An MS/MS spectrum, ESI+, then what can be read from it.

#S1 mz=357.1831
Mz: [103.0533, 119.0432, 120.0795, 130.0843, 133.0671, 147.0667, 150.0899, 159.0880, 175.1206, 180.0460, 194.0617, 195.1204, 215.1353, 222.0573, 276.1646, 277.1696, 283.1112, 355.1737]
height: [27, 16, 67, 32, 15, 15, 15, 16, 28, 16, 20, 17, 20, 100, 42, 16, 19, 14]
Fragments with one fitting formula: 120.0795 C8H10N+, 103.0533 C8H7+. Often a marker: 120.0795 (phenylalanine immonium); isomers are possible. No confident formula. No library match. It comes off at 2.8 min.

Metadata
The study covers: Homo sapiens, Rattus norvegicus
Acquired on: maXis
Preparation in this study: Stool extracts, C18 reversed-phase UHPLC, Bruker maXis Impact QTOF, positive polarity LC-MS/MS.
Material: stool
Method: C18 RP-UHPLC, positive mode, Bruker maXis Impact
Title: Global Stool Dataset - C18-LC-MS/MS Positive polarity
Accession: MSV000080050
